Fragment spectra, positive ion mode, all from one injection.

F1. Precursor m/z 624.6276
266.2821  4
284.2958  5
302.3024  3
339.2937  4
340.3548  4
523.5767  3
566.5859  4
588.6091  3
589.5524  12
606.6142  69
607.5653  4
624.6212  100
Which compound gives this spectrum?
Ranked ion formulas (unconfirmed): C40H82NO3+ (53% of fragment height). If right, neutral C40H81NO3, [M+H]+. If C40H82NO3+: main product ions: 606.6142 C40H80NO2+, 588.6091 C40H78NO+, 566.5859 C37H76NO2+, 340.3548 C22H46NO+, 284.2958 C18H38NO+. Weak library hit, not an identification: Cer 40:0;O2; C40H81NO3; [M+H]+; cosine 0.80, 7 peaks. RT = 519 s

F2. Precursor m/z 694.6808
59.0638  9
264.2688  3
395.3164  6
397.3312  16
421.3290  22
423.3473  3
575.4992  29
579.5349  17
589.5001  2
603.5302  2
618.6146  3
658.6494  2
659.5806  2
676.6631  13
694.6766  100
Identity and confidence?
Likely inorganic or metal-containing ion. This scan alone may not settle the call. Confidence 0.76. RT = 521 s

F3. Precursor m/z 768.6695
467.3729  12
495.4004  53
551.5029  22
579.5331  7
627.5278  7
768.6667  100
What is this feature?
Tentative composition C46H90NO7+. RT = 521 s

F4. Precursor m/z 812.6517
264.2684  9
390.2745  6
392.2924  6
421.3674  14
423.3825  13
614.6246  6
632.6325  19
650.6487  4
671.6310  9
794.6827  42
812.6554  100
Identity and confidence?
The ion is C47H91NO7P+. Likely class: Glycerophospholipids. Confidence 0.93. RT = 522 s.
Peak formulas, by exact mass: 264.2684: C18H34N+; 390.2745: C20H41NO4P+; 421.3674: C27H49O3+; 423.3825: C27H51O3+; 614.6246: C42H80NO+; 632.6325: C42H82NO2+; 671.6310: C45H83O3+; 812.6554: C47H91NO7P+ precursor

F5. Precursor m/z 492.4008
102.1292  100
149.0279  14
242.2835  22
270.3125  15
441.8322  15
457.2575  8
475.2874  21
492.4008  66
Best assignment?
Tentative composition C30H54NO4+. This scan alone may not settle the call. RT = 524 s

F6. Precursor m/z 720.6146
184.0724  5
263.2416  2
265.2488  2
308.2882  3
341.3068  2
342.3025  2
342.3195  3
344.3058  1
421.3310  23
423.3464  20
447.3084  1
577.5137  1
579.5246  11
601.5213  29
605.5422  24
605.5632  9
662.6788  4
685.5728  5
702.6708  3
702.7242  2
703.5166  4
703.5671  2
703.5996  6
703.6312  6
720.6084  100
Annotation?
The ion is C44H82NO6+. Likely class: Glycerolipids. This scan alone may not settle the call. Confidence 0.90. RT = 527 s.
Peak formulas, by exact mass: 341.3068: C21H41O3+; 342.3025: C20H40NO3+; 421.3310: C26H45O4+; 423.3464: C26H47O4+; 601.5213: C39H69O4+; 605.5632: C43H73O+; 685.5728: C44H77O5+; 720.6084: C44H82NO6+ precursor

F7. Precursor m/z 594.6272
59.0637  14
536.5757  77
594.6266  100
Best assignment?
Likely inorganic or metal-containing ion. Confidence 0.80. RT = 529 s

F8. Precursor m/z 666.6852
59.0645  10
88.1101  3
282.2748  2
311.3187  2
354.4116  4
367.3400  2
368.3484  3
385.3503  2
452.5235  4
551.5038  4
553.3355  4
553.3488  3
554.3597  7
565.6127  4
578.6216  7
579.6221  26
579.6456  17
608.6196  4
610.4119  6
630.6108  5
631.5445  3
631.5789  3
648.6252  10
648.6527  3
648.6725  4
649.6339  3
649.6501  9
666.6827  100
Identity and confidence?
Likely inorganic or metal-containing ion. This scan alone may not settle the call. Confidence 0.76. RT = 537 s

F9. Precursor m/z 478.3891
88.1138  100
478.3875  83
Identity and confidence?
Tentative composition C29H52NO4+. This scan alone may not settle the call. RT = 541 s

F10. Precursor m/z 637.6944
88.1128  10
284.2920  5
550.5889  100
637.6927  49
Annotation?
Likely inorganic or metal-containing ion. Confidence 0.80. RT = 545 s

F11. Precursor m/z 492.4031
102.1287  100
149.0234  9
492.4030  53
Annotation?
Tentative composition C30H54NO4+. Confidence 0.81. RT = 552 s.
Peak formulas, by exact mass: 149.0234: C8H5O3+; 492.4030: C30H54NO4+ precursor

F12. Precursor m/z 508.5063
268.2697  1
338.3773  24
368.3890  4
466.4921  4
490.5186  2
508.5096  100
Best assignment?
Ranked ion formulas (unconfirmed): C33H66NO2+ (52% of fragment height). If C33H66NO2+: peaks explained: 368.3890 C24H50NO+, 338.3773 C23H48N+. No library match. RT = 552 s

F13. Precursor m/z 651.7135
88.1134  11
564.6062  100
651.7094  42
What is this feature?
Likely inorganic or metal-containing ion. This scan alone may not settle the call. Confidence 0.73. RT = 553 s

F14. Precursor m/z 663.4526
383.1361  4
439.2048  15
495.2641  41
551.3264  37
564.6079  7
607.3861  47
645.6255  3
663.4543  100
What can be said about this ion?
Tentative composition C42H64O4P+. The call may need more than this one scan. Confidence 0.63. RT = 555 s.
Peak formulas, by exact mass: 439.2048: C26H32O4P+; 495.2641: C30H40O4P+; 551.3264: C34H48O4P+; 663.4543: C42H64O4P+ precursor
Possible structures for C42H63O4P [M+H]+ (probability): Tris(2,4-di-tert-butylphenyl)phosphate, CC(C)(C)c1ccc(OP(=O)(Oc2ccc(C(C)(C)C)cc2C(C)(C)C)Oc2ccc(C(C)(C)C)cc2C(C)(C)C)c(C(C)(C)C)c1, p=10%; tris[4-(2,4,4-trimethylpentan-2-yl)phenyl] phosphate, CC(C)(C)CC(C)(C)c1ccc(OP(=O)(Oc2ccc(C(C)(C)CC(C)(C)C)cc2)Oc2ccc(C(C)(C)CC(C)(C)C)cc2)cc1, p=3%; tris(4-octylphenyl) phosphate, CCCCCCCCc1ccc(OP(=O)(Oc2ccc(CCCCCCCC)cc2)Oc2ccc(CCCCCCCC)cc2)cc1, p=3%; something else, p=84%

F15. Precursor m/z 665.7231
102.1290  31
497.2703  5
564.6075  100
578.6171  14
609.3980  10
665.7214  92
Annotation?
Fragments with one fitting formula: 102.1290 C6H16N+. Ranked ion formulas (unconfirmed): C44H93N2O+ (39% of fragment height). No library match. RT = 557 s

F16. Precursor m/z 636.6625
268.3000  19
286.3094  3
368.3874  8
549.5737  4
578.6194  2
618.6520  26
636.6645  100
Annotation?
[M+H]+ of C42H85NO2; a weak lead is N-[(2S,3R)-3-hydroxyoctadecan-2-yl]tetracosanamide, CCCCCCCCCCCCCCCCCCCCCCCC(=O)NC(C)C(O)CCCCCCCCCCCCCCC or something close to it. Confidence 0.53. RT = 559 s.
Peak formulas, by exact mass: 268.3000: C18H38N+; 286.3094: C18H40NO+; 368.3874: C24H50NO+; 578.6194: C39H80NO+; 618.6520: C42H84NO+; 636.6645: C42H86NO2+ precursor
Possible structures for C42H85NO2 [M+H]+ (probability): N-[(2S,3R)-3-hydroxyoctadecan-2-yl]tetracosanamide, CCCCCCCCCCCCCCCCCCCCCCCC(=O)NC(C)C(O)CCCCCCCCCCCCCCC, p=53%; N-(1-hydroxyoctadecan-2-yl)tetracosanamide, CCCCCCCCCCCCCCCCCCCCCCCC(=O)NC(CO)CCCCCCCCCCCCCCCC, p=5%; something else, p=42%

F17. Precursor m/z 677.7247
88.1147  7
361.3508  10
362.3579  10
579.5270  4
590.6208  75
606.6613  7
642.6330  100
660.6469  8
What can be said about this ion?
Likely inorganic or metal-containing ion. Confidence 0.80. RT = 565 s

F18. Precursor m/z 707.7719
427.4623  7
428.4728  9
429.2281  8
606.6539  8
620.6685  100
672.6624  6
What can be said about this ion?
Ranked ion formulas (unconfirmed): C47H99N2O+ (44% of fragment height). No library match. RT = 565 s

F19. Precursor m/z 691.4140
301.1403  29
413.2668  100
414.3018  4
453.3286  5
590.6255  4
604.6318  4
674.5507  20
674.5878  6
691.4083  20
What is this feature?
Tentative composition C40H60NaO8+. This scan alone may not settle the call. Confidence 0.80. RT = 568 s.
Peak formulas, by exact mass: 301.1403: C16H22NaO4+

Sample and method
Organism or sample type: Mus musculus
Time: 16 weeks of age
Strain: C57BL/6
Material: dorsal root ganglia
Treatment: high-fat diet plus streptozotocin
Project: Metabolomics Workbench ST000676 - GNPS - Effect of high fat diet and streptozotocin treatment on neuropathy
